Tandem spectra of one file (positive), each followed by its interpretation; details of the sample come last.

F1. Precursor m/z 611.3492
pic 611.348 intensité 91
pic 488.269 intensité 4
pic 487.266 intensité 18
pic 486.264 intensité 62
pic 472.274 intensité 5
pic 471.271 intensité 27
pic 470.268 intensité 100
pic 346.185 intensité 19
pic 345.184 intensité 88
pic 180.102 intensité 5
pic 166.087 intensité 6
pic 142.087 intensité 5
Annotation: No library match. Tentative formulas, best first: C38H47N2O5+ (score 0.12, explains 100%). Low-mass fragments fit 142.087 C7H12NO2+. Elutes at 4.8 min.

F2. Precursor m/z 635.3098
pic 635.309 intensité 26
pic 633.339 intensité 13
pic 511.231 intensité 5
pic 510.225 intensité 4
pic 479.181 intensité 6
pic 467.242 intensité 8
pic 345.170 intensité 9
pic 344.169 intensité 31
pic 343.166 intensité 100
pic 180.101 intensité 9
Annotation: Tentative composition C34H43N4O8+. This spectrum alone may not be enough to confirm it. Elutes at 4.8 min.
Peak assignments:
  635.309 precursor
  511.231 C29H35O8+ (loss of C5H8N4)
  180.101 C10H14NO2+

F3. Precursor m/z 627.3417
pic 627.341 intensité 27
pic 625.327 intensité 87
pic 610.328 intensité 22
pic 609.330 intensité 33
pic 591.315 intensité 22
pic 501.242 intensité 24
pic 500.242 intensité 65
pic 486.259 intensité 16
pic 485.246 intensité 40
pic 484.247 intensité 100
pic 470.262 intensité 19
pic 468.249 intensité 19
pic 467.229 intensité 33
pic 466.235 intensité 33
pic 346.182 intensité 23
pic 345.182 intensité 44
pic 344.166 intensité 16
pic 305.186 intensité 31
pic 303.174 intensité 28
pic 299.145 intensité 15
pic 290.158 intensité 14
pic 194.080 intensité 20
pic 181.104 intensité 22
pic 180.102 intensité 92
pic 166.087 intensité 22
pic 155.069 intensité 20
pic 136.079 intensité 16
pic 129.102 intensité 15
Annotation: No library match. Tentative formulas, best first: C38H47N2O6+ (score 0.14, explains 92%). Losses from the precursor: H2O to 609.330. Elutes at 4.9 min.

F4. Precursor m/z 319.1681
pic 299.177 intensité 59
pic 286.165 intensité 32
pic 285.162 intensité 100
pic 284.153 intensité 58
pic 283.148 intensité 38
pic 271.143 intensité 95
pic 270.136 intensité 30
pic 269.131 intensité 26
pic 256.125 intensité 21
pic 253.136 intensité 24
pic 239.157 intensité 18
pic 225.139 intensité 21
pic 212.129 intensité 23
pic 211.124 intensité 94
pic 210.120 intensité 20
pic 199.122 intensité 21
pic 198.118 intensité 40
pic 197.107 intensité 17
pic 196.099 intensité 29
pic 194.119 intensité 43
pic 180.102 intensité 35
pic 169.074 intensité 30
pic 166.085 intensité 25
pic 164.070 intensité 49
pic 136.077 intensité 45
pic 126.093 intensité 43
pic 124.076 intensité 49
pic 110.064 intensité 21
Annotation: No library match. No confident formula. Losses from the precursor: 2 H2O to 283.148. Elutes at 4.9 min.

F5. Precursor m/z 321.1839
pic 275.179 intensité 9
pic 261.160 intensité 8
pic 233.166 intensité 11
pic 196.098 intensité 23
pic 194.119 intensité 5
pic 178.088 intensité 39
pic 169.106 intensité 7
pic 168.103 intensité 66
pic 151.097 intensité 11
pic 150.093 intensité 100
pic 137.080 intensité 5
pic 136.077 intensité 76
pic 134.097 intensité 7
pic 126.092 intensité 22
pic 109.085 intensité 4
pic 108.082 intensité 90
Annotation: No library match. No confident formula. Low-mass fragments fit 168.103 C9H14NO2+, 134.097 C9H12N+. Elutes at 5.1 min.

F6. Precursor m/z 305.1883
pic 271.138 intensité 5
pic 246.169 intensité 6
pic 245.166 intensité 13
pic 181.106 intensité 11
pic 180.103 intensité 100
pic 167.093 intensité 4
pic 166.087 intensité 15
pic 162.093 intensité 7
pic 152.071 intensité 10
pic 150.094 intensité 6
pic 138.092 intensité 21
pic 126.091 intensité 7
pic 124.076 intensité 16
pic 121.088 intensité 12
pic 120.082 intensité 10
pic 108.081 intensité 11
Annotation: Ion formula C17H25N2O3+; adduct and structure open. Elutes at 5.1 min.

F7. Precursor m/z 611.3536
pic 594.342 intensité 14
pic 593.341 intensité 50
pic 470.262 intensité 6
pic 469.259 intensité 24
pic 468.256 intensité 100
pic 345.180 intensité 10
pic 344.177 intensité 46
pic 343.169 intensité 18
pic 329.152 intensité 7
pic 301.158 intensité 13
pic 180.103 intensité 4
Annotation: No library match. Tentative formulas, best first: C31H51N2O10+ (score 0.64, explains 88%). If C31H51N2O10+: fragment formulas: 593.341 C31H49N2O9+, 468.256 C24H38NO8+, 343.169 C12H27N2O9+. Losses from the precursor: H2O to 593.341. Elutes at 5.1 min.

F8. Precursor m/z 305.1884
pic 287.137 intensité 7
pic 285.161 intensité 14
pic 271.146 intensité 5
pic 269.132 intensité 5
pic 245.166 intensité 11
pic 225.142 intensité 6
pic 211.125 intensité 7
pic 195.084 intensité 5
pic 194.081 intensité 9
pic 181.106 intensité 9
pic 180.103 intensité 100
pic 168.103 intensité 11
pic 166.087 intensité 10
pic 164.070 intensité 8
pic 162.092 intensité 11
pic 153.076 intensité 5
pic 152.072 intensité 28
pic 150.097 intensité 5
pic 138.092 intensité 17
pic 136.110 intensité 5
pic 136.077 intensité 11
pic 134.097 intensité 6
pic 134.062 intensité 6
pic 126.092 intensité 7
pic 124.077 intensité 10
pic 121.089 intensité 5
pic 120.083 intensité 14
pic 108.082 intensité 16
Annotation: Tentative composition C17H25N2O3+. This scan alone may not settle the call. Elutes at 5.1 min.
Peak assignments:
  245.166 C15H21N2O+ (loss of C2H4O2)
  194.081 C10H12NO3+ (loss of C7H13N)
  180.103 C10H14NO2+ (loss of C7H11NO)
  166.087 C9H12NO2+ (loss of C8H13NO)
  164.070 C9H10NO2+ (loss of C8H15NO)
  138.092 C8H12NO+ (loss of C9H13NO2)
  134.097 C9H12N+ (loss of C8H13NO3)
  126.092 C7H12NO+ (loss of C10H13NO2)
  108.082 C7H10N+ (loss of C10H15NO3)

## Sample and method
Organisms in the study include: Homo sapiens, Rattus norvegicus
Instrument: maXis
Preparation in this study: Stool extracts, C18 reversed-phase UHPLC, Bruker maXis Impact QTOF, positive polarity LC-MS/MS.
This injection: method: C18 RP-UHPLC, positive mode, Bruker maXis Impact; material: stool
Dataset: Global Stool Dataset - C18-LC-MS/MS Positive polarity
